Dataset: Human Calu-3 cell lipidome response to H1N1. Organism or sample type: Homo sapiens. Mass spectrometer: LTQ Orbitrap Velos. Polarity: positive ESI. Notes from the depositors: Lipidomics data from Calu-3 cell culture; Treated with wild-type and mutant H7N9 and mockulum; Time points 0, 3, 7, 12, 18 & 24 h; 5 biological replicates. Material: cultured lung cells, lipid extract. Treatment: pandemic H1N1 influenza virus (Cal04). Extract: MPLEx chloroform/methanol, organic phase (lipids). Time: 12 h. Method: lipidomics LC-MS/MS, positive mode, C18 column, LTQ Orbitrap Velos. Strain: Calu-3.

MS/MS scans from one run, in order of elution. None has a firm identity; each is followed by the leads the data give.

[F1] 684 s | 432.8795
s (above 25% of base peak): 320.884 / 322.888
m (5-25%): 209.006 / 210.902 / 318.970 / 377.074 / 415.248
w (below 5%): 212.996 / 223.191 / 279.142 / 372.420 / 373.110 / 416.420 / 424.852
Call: Likely inorganic or metal-containing ion. This scan alone may not settle the call. (p = 0.78)

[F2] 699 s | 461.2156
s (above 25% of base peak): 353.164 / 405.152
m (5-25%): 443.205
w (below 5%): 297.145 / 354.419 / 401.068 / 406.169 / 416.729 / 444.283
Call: Mass differences fit H2O to 443.205, C4H8 to 405.152. Candidate ion formulas, none certain: C19H34N4O7P+ 0.36; C24H30N4NaO4+ 0.11.

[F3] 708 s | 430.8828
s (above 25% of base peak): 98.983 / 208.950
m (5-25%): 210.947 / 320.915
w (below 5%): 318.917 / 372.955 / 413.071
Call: Likely inorganic or metal-containing ion. (p = 0.80)

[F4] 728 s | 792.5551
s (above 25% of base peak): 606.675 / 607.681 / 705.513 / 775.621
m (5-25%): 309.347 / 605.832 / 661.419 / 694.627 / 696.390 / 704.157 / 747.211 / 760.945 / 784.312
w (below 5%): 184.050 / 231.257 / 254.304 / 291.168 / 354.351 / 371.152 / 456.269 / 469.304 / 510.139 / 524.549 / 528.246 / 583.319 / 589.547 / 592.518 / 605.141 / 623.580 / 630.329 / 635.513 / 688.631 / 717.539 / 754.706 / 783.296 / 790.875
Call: Tentative composition C45H79NO8P+. Some main peaks are unassigned, so the spectrum may be mixed.

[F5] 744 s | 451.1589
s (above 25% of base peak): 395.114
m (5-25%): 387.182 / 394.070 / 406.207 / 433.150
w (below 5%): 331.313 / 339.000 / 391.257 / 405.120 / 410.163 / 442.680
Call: Candidate ion formulas, none certain: C22H27O10+ 0.92. If right, neutral C22H26O10, [M+H]+.

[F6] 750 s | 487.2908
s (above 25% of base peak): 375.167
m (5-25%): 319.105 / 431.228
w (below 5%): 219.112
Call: Mass differences fit C4H8 to 431.228. Candidate ion formulas, none certain: C26H39N4O5+ 0.11.

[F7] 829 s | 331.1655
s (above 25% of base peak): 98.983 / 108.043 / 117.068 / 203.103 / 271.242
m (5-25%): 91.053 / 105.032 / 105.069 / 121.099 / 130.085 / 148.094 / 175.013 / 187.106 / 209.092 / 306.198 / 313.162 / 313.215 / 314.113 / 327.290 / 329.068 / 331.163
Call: Tentative composition C18H23N2O4+. The call may need more than this one scan.

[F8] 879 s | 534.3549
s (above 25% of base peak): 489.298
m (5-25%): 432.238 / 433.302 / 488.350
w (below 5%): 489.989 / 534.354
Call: Mass differences fit C2H7N to 489.298, CH2O2 to 488.350.

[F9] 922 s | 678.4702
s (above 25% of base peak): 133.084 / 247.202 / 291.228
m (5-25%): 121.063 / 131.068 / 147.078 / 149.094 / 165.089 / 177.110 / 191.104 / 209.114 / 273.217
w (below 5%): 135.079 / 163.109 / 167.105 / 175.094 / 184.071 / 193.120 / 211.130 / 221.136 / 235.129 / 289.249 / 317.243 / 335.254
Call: Tentative composition C35H69NO9P+. The call may need more than this one scan. Some main peaks are unassigned, so the spectrum may be mixed.

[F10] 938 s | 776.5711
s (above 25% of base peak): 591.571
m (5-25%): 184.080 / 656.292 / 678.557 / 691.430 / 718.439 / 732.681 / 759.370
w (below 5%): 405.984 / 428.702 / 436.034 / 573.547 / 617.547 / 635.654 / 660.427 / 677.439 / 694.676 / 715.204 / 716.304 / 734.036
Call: Tentative composition C38H82NO14+. This scan alone may not settle the call.

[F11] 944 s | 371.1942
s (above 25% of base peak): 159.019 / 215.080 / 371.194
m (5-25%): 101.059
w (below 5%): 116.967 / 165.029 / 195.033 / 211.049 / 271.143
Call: Likely metal adduct ion. (p = 0.51)

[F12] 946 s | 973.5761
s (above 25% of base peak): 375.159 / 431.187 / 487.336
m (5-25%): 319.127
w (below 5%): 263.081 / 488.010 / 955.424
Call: Tentative composition C54H82N2NaO12+. (p = 0.61).
Fragment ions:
263.081 C16H11N2O2+

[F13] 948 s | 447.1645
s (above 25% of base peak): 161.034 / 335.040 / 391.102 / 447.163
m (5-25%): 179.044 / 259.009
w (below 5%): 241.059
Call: Mass differences fit C4H8 to 391.102. Candidate ion formulas, none certain: C22H24N4NaO5+ 0.11.

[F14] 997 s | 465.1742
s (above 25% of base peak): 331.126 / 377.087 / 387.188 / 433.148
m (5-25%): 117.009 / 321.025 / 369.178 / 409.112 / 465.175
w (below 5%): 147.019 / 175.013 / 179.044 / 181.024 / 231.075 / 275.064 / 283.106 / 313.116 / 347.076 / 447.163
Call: Mass differences fit CH4O to 433.148, C4H8 to 409.112. Candidate ion formulas, none certain: C17H30N4O9P+ 0.12.

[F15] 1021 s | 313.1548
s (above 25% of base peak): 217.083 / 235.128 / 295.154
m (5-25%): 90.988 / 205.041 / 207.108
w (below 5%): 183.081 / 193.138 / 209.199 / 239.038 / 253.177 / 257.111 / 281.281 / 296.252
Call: Tentative composition C18H21N2O3+. Some main peaks are unassigned, so the spectrum may be mixed.

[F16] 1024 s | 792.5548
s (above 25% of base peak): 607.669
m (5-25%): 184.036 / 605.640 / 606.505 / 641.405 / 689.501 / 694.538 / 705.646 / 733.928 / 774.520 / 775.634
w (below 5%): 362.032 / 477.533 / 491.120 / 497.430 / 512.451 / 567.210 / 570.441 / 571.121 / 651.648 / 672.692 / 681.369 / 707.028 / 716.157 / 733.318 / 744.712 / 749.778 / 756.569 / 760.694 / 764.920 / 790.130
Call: Tentative composition C45H79NO8P+. Some main peaks are unassigned, so the spectrum may be mixed.
